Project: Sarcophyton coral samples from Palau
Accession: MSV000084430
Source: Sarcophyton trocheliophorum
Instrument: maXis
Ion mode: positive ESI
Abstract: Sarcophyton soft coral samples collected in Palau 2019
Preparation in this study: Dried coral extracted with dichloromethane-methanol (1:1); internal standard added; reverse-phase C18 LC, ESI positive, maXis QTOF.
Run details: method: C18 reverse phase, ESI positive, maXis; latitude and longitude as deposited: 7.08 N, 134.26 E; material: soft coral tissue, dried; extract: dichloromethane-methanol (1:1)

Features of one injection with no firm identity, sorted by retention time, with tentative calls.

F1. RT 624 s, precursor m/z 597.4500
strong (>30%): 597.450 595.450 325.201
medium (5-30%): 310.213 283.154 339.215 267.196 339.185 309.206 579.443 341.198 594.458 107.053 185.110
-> Unknown.

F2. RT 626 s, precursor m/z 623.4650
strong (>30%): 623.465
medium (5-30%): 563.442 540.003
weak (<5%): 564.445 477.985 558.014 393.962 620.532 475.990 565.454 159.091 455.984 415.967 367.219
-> Losses from the precursor: C2H4O2 to 563.442.

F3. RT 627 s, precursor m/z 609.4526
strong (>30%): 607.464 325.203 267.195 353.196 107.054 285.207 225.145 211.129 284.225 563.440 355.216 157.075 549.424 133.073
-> No confident match or formula.

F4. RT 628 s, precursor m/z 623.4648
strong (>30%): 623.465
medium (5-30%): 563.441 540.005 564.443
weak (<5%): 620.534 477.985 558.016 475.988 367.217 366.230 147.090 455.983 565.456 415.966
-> Losses from the precursor: C2H4O2 to 563.441.

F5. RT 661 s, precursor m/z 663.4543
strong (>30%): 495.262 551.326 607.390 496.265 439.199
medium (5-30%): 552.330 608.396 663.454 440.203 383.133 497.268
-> The ion is C42H64O4P+. A better scan would help confirm this.

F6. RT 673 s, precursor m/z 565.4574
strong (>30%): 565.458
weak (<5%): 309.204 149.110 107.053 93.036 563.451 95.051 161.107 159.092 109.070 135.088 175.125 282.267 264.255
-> Fragments with one fitting formula: 161.107 C10H13N2+.

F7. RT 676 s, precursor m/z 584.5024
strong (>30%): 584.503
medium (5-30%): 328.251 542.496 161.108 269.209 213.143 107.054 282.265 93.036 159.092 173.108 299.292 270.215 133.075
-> Unassigned.

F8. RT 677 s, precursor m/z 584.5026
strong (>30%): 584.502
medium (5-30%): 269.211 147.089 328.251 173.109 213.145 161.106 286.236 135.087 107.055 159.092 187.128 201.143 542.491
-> Losses from the precursor: C2H2O to 542.491.

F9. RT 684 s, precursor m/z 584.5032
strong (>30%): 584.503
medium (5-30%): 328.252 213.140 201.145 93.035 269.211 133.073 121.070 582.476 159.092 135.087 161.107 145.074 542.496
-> Fragments with one fitting formula: 161.107 C10H13N2+.

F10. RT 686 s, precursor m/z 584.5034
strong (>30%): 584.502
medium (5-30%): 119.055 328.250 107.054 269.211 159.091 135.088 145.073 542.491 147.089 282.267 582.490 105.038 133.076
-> Losses from the precursor: C2H2O to 542.491.

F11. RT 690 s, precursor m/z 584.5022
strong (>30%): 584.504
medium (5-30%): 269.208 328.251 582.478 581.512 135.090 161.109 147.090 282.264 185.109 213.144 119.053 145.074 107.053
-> Not annotated.

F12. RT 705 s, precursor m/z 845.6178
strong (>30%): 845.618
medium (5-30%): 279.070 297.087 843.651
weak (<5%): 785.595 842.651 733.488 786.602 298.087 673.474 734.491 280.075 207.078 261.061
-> Losses from the precursor: C2H4O2 to 785.595.

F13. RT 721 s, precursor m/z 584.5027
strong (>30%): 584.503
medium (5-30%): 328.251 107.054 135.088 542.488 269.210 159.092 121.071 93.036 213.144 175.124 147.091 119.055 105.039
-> Unassigned.

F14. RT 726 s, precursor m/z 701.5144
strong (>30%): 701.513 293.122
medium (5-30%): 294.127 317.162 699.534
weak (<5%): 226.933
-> Ranked ion formulas (unconfirmed): C38H73N2O7S+ 0.12.

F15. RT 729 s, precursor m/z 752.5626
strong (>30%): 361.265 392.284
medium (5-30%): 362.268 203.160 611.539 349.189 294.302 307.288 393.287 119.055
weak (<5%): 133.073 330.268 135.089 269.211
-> Tentative composition C43H79NO7P+. A better scan would help confirm this.
Peaks:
269.211: C16H29O3+
611.539: C41H71O3+

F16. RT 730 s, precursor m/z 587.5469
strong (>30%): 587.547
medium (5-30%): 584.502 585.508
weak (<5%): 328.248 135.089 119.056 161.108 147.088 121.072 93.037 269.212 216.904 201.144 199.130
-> Reads as inorganic or metal-containing ion. A better scan would help confirm this.

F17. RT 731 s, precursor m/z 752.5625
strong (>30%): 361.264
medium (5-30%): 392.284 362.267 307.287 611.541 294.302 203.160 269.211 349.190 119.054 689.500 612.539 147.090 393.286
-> Tentative composition C43H79NO7P+. A better scan would help confirm this.

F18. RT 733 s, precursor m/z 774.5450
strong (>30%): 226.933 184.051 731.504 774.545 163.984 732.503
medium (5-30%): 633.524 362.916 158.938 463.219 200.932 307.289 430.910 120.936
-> Tentative composition C43H78NNaO7P+. Another ion of the same compound would help confirm this.

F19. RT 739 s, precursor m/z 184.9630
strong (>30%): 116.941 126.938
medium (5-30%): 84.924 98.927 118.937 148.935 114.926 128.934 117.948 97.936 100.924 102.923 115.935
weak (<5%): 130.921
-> Reads as inorganic or metal-containing ion.

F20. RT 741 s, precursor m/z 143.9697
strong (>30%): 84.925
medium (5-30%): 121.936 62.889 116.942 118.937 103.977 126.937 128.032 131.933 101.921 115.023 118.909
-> Reads as inorganic or metal-containing ion.

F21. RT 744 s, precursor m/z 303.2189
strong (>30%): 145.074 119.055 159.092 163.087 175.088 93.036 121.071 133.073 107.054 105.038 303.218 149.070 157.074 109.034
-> Unknown.

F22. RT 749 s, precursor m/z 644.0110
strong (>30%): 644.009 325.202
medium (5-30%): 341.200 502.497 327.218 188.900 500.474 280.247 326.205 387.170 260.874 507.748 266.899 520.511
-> Reads as inorganic or metal-containing ion. A better scan would help confirm this.

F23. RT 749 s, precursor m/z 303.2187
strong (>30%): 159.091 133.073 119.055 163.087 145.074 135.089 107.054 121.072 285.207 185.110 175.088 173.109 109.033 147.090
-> Losses from the precursor: H2O to 285.207.
